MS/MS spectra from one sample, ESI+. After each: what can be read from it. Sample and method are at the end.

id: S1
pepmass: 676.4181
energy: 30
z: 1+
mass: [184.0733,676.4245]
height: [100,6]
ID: Probably PC 26:3;O2, C34H62NO10P, as [M+H]+. Estimated probability 0.87. RT 3.3 min.

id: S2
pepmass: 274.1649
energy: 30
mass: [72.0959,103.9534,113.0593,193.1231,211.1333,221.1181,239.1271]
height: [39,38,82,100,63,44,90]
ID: The ion is C13H24NO5+. A better scan would help confirm this. Estimated probability 0.97. RT 3.3 min.

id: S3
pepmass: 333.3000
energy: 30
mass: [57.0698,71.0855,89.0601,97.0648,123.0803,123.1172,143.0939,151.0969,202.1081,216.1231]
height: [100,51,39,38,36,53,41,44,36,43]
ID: Peaks explained: 123.1172 C9H15+, 71.0855 C5H11+, 57.0698 C4H9+. Tentatively 2-[2-(2-tridecoxyethoxy)ethoxy]ethanol, CCCCCCCCCCCCCOCCOCCOCCO or a related isomer (C19H40O4, [M+H]+). Estimated probability 0.61. The spectrum may be mixed. RT 3.3 min.
Possible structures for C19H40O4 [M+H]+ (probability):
  2-[2-(2-tridecoxyethoxy)ethoxy]ethanol, CCCCCCCCCCCCCOCCOCCOCCO, p=0.61
  none of these, p=0.39

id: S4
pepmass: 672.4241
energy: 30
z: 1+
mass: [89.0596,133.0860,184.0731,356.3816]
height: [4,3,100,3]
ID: Ion C35H63NO9P+, likely [M+H]+ of C35H62NO9P; structure open. Likely class: Glycerophospholipids. Estimated probability 0.85. RT 3.3 min.

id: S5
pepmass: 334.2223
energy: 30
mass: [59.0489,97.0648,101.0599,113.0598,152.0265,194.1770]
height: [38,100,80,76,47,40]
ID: Peaks explained: 113.0598 C6H9O2+, 101.0599 C5H9O2+, 97.0648 C6H9O+. Tentative composition C16H32NO6+. Estimated probability 0.81. The spectrum may be mixed. RT 3.3 min.

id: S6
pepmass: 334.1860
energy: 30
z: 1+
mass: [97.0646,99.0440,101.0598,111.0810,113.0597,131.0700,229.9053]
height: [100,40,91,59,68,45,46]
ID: Main product ions: 131.0700 C6H11O3+, 113.0597 C6H9O2+, 111.0810 C7H11O+, 101.0598 C5H9O2+, 99.0440 C5H7O2+, 97.0646 C6H9O+. Ion C15H28NO7+, likely [M+NH4]+ of C15H24O7; structure open. Estimated probability 0.78. RT 3.3 min.

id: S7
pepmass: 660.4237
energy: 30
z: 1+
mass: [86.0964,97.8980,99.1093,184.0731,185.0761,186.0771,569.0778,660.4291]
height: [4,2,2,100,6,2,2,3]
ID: Tentatively the lipid PS 28:1 (C34H64NO10P, [M+H-H2O]+). A better scan would help confirm this. Estimated probability 0.66. RT 3.3 min.

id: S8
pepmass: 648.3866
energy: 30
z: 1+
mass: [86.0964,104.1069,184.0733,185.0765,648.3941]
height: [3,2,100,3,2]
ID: Tentatively the lipid PC 24:3;O2 (C32H58NO10P, [M+H]+). Estimated probability 0.57. RT 3.3 min.

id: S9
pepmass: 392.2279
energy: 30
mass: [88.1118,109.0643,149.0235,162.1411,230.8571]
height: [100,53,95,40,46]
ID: Tentative composition C18H34NO8+. A better scan would help confirm this. Estimated probability 0.79. RT 3.3 min.

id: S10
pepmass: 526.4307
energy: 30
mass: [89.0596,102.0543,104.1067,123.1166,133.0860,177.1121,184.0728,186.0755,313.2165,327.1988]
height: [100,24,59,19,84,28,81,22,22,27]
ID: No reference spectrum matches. Formula: undetermined. Fragments with one fitting formula: 133.0860 C6H13O3+, 123.1166 C9H15+, 104.1067 C5H14NO+, 102.0543 C4H8NO2+, 89.0596 C4H9O2+. Often a marker: 133.0860 (polyethylene glycol unit), 104.1067 (choline), 89.0596 (polyethylene glycol unit); isomers are possible. RT 3.3 min.

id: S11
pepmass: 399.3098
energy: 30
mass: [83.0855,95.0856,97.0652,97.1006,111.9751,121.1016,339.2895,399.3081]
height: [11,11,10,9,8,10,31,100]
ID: Assigned ions: 339.2895 C21H39O3+, 121.1016 C9H13+, 95.0856 C7H11+, 83.0855 C6H11+. Tentative composition C23H43O5+. RT 3.3 min.

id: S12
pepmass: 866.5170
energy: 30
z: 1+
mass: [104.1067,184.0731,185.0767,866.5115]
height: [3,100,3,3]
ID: Tentative composition C46H77NO12P+. Estimated probability 0.62. RT 3.3 min.
Possible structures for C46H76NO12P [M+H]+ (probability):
  CCC=CCC(O)C=CC=CC=CC=CC(O)C(O)CCCC(=O)OCC(COP(=O)([O-])OCC[N+](C)(C)C)OC(=O)CCCCCCCCc1oc(CCC)c(C)c1C, p=0.22
  CCC=CCC(O)C=CC=CC=CC=CC(O)C(O)CCCC(=O)OC(COC(=O)CCCCCCCCc1oc(CCC)c(C)c1C)COP(=O)([O-])OCC[N+](C)(C)C, p=0.20
  none of these, p=0.58

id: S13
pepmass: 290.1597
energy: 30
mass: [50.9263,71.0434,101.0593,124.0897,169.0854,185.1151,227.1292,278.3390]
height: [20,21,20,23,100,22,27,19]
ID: The ion is C13H24NO6+. A better scan would help confirm this. RT 3.3 min.

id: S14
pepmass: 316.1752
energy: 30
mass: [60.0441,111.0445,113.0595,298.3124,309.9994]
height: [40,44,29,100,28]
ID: The ion is C15H26NO6+. A better scan would help confirm this. The spectrum may be mixed. RT 3.3 min.

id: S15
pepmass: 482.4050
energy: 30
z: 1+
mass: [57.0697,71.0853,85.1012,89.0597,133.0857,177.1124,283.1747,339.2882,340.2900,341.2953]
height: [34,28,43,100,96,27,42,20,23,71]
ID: Assigned ions: 283.1747 C12H27O7+, 85.1012 C6H13+. Tentatively CCCCCCCCCCCCCOCCOCCOCCOCCOCCOCCO or a related isomer (C25H52O7, [M+NH4]+). Likely class: Organooxygen compounds. Estimated probability 0.51. RT 3.3 min.
Possible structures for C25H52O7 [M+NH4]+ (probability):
  CCCCCCCCCCCCCOCCOCCOCCOCCOCCOCCO, p=0.30
  CCCCCCCCCCCC(C)OCCOCCOCCOCCOCCOCCO (in silico), p=0.07
  none of these, p=0.63

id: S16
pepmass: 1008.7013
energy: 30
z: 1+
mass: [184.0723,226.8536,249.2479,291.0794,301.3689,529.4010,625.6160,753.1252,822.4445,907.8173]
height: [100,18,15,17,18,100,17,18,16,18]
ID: Tentative composition C48H104N3O14P2+. This ion alone may not settle the call. Much of the strong signal is not assigned to this ion. RT 3.3 min.

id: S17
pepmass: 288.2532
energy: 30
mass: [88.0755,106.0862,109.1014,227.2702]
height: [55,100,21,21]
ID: Fragments: 109.1014 C8H13+, 106.0862 C4H12NO2+, 88.0755 C4H10NO+. Ion C16H34NO3+, likely [M+H]+ of C16H33NO3; structure open. Estimated probability 0.87. The spectrum may be mixed. RT 3.3 min.
Possible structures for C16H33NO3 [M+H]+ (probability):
  Lauryl diethanolamide, CCCCCCCCCCCC(=O)N(CCO)CCO, p=0.32
  none of these, p=0.68

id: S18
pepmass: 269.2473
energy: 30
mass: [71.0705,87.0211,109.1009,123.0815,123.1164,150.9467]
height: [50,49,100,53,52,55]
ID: Fragments: 123.1164 C9H15+, 109.1009 C8H13+. Tentative composition C17H33O2+. The spectrum may be mixed. RT 3.3 min.

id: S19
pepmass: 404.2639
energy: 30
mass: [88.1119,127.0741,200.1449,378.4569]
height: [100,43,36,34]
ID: Tentative composition C20H38NO7+. A better scan would help confirm this. RT 3.3 min.

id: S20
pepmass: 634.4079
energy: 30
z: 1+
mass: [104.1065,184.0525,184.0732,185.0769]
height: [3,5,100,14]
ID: Probably PS 26:0, C32H62NO10P, as [M+H-H2O]+. Estimated probability 0.71. RT 3.3 min.

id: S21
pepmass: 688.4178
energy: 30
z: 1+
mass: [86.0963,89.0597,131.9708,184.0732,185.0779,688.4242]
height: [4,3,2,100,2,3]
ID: Probably PS 29:3, C35H62NO10P, as [M+H]+. A better scan would help confirm this. Estimated probability 0.81. RT 3.3 min.

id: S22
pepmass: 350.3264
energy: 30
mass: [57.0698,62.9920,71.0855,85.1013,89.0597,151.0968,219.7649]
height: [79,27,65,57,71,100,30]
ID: Fragments: 151.0968 C6H15O4+, 85.1013 C6H13+, 71.0855 C5H11+, 57.0698 C4H9+. Tentatively 2-[2-(2-tridecoxyethoxy)ethoxy]ethanol, CCCCCCCCCCCCCOCCOCCOCCO or a related isomer (C19H40O4, [M+NH4]+). Likely class: Organooxygen compounds. Estimated probability 0.56. RT 3.3 min.
Possible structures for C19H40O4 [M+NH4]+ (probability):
  2-[2-(2-tridecoxyethoxy)ethoxy]ethanol, CCCCCCCCCCCCCOCCOCCOCCO, p=0.56
  2-[2-[2-(11-methyldodecoxy)ethoxy]ethoxy]ethanol, CC(C)CCCCCCCCCCOCCOCCOCCO, p=0.07
  none of these, p=0.37

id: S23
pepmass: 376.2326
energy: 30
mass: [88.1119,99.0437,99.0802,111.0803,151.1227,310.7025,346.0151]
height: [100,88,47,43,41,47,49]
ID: The ion is C18H34NO7+. A better scan would help confirm this. Estimated probability 0.91. RT 3.3 min.

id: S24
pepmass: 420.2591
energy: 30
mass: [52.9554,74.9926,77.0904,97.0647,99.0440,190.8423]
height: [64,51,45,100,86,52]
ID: Tentative composition C20H38NO8+. A better scan would help confirm this. Much of the strong signal is not assigned to this ion. RT 3.3 min.

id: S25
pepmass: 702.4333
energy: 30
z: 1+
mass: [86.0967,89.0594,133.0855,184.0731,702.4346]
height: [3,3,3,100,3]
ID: Tentatively the lipid PS 30:3 (C36H64NO10P, [M+H]+). Estimated probability 0.54. RT 3.3 min.

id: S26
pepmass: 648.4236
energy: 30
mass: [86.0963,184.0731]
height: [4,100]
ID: Tentative composition C33H63NO9P+. The spectrum may be mixed. RT 3.3 min.

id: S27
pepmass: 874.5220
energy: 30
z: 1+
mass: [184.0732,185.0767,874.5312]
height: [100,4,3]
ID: Tentative composition C46H78NNaO11P+. This ion alone may not settle the call. Estimated probability 0.76. RT 3.3 min.

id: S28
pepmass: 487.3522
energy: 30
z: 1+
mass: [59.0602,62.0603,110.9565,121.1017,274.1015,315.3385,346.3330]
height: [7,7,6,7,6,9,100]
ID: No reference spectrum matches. Tentative formulas, best first: C29H47N2O4+ (60% of fragment height). Mass differences fit C2H8NO4P to 346.3330. Fragments with one fitting formula: 62.0603 C2H8NO+, 59.0602 C2H7N2+. RT 3.3 min.

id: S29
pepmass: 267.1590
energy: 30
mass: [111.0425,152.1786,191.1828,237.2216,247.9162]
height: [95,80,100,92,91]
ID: The ion is C15H23O4+. A better scan would help confirm this. Much of the strong signal is not assigned to this ion. The spectrum may be mixed. RT 3.3 min.

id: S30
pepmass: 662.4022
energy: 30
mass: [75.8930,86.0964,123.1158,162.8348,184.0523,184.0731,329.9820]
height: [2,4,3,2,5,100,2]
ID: Fragments: 184.0731 C5H15NO4P+, 86.0964 C5H12N+. Ion C33H61NO10P+, likely [M+H]+ of C33H60NO10P; structure open. Likely class: Glycerophospholipids. Estimated probability 0.89. RT 3.3 min.

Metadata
Mass spectrometer: Thermo Orbitrap ID-X Tribrid
Method: positive mode lipidomics, C18
Run type: pooled QC
This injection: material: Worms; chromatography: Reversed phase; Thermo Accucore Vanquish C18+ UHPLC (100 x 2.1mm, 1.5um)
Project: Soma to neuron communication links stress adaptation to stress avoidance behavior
